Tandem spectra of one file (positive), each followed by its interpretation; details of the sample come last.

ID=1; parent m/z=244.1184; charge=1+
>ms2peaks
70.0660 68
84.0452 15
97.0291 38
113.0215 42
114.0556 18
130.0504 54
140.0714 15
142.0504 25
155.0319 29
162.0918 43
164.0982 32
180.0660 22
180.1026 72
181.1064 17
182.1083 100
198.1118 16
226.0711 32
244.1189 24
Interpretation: Neutral losses: CH2O2 + H2O to 180.1026. Best ion formula, uncertain: C11H18NO5+. This ion alone may not settle the call. (p = 0.50). RT = 4.6 min

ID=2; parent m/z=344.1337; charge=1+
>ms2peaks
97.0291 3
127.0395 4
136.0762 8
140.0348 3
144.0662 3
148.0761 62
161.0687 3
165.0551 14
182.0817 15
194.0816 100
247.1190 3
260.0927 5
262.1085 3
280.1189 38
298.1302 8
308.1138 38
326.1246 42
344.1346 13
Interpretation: Neutral losses: H2O to 326.1246, 2 H2O to 308.1138, CH2O2 + H2O to 280.1189, C6H10O5 to 182.0817. Likely N-Fructosyl tyrosine, O=C(O)C(Cc1ccc(O)cc1)NCC1(O)OC(CO)C(O)C1O or a close isomer (C15H21NO8, [M+H]+). Likely class: Carboxylic acids and derivatives. (p = 0.72). RT = 4.6 min.
Structure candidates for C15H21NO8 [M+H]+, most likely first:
- N-(1-deoxy-fructopyranos-1-yl)-tyrosine betaine, O=C(O)C(Cc1ccc(O)cc1)NCC1(O)OCC(O)C(O)C1O, p=15%
- N-Fructosyl tyrosine, O=C(O)C(Cc1ccc(O)cc1)NCC1(O)OC(CO)C(O)C1O, p=11%
- O=C(O)C(Cc1ccc(O)cc1)NCC(=O)C(O)C(O)C(O)CO, p=3%
- other, p=71%

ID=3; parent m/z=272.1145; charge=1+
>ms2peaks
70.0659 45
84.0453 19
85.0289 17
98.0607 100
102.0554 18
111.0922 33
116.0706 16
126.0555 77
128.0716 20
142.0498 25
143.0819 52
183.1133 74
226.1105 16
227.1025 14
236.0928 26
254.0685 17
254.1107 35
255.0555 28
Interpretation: Neutral losses: CH2O2 to 226.1105. Low-mass fragments fit 143.0819 C6H11N2O2+, 126.0555 C6H8NO2+, 111.0922 C6H11N2+, 98.0607 C5H8NO+, 70.0659 C4H8N+. Often a marker: 70.0659 (proline immonium); isomers are possible. RT = 4.6 min

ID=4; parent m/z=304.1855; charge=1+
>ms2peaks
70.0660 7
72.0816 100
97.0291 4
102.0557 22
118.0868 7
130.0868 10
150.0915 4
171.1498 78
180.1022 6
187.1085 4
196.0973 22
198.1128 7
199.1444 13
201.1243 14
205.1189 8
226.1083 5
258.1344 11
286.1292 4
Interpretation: Ion C13H26N3O5+, likely [M+H]+ of C13H25N3O5; structure open. (p = 0.78). RT = 4.6 min

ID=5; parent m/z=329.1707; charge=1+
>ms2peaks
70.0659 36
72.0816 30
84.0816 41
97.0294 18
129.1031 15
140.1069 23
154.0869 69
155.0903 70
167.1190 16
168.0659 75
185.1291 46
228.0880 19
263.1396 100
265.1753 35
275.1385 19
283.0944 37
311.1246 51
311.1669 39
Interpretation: Neutral losses: C6H10O5 to 167.1190. Low-mass fragments fit 168.0659 C8H10NO3+, 154.0869 C8H12NO2+, 84.0816 C5H10N+, 72.0816 C4H10N+, 70.0659 C4H8N+. Often a marker: 84.0816 (lysine or pipecolate immonium), 70.0659 (proline immonium); isomers are possible. RT = 4.6 min

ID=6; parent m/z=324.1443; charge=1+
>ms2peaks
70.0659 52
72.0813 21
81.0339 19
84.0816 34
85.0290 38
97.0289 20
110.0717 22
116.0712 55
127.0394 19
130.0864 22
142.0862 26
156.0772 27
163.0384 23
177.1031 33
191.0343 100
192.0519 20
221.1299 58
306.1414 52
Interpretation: Low-mass fragments fit 156.0772 C6H10N3O2+, 116.0712 C5H10NO2+, 85.0290 C4H5O2+, 84.0816 C5H10N+, 70.0659 C4H8N+. Often a marker: 84.0816 (lysine or pipecolate immonium), 70.0659 (proline immonium); isomers are possible. RT = 4.6 min

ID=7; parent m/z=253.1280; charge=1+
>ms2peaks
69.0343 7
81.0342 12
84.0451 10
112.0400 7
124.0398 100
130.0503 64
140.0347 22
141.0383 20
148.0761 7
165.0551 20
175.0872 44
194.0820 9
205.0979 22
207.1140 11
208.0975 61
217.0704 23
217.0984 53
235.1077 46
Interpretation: Low-mass fragments fit 140.0347 C6H6NO3+, 130.0503 C5H8NO3+, 84.0451 C4H6NO+, 81.0342 C5H5O+, 69.0343 C4H5O+. RT = 4.6 min

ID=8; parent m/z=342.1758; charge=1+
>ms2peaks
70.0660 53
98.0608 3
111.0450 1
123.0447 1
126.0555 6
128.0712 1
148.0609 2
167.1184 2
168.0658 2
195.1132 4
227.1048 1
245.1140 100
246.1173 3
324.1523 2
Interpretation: Low-mass fragments fit 126.0555 C6H8NO2+, 70.0660 C4H8N+. Often a marker: 70.0660 (proline immonium); isomers are possible. RT = 4.6 min

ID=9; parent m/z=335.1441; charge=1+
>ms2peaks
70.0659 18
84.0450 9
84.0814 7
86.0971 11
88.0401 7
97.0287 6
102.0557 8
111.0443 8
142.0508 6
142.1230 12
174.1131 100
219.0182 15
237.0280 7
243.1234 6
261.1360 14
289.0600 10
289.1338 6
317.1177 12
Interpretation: Low-mass fragments fit 174.1131 C8H16NO3+, 142.1230 C8H16NO+, 86.0971 C5H12N+, 84.0450 C4H6NO+, 70.0659 C4H8N+. Often a marker: 70.0659 (proline immonium); isomers are possible. Tentative formulas, best first: C13H23N2O8+ (71% of fragment height). RT = 4.6 min

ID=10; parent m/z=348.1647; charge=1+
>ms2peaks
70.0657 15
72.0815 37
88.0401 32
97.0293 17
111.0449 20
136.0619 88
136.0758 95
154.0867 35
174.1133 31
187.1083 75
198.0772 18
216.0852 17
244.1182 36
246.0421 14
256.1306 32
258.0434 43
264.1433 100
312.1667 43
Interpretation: Best ion formula, uncertain: C15H26NO8+. (p = 0.56). RT = 4.6 min

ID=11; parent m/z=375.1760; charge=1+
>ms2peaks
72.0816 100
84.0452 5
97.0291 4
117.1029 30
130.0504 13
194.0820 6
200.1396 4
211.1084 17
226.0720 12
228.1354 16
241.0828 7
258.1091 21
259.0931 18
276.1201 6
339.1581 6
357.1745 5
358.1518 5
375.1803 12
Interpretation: Low-mass fragments fit 130.0504 C5H8NO3+, 117.1029 C5H13N2O+, 84.0452 C4H6NO+, 72.0816 C4H10N+. RT = 4.6 min

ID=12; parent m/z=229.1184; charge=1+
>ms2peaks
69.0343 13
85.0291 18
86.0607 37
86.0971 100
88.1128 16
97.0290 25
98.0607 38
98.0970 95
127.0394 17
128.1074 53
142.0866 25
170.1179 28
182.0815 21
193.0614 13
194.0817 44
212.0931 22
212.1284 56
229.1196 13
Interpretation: Neutral losses: NH3 to 212.0931, H2O + NH3 to 194.0817. Best ion formula, uncertain: C10H17N2O4+. (p = 0.82). RT = 4.7 min

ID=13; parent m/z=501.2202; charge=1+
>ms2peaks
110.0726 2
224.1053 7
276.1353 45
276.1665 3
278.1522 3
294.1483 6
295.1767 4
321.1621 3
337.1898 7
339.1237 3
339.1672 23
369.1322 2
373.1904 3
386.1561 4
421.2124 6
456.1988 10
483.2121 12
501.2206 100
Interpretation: Neutral losses: H2O to 483.2121. RT = 4.7 min

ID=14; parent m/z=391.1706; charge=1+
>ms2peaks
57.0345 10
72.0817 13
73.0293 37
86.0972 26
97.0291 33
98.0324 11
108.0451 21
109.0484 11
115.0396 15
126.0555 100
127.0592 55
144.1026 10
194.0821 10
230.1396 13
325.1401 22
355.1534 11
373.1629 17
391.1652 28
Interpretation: Neutral losses: H2O to 373.1629. Best ion formula, uncertain: C16H27N2O9+. This scan alone may not settle the call. (p = 0.75). RT = 4.7 min

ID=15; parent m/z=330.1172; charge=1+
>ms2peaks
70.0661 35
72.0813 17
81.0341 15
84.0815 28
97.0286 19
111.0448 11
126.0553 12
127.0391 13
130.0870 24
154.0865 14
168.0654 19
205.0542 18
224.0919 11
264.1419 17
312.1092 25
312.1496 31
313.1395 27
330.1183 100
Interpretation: Neutral losses: H2O to 312.1092, C6H10O5 to 168.0654, C6H8O6 to 154.0865, C8H13NO5 to 127.0391. Low-mass fragments fit 130.0870 C6H12NO2+, 97.0286 C5H5O2+, 84.0815 C5H10N+, 81.0341 C5H5O+, 72.0813 C4H10N+. Often a marker: 84.0815 (lysine or pipecolate immonium); isomers are possible. RT = 4.7 min

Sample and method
Source given for the study: cereal vinegar sediment (food)
Acquired on: Q Exactive HF-X
Preparation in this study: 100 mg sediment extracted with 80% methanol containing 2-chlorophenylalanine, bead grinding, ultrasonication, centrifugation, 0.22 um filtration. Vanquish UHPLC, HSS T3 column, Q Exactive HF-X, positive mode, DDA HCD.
This injection: extract: 80% methanol; method: positive mode, HSS T3, Q Exactive HF-X; material: cereal vinegar sediment
Data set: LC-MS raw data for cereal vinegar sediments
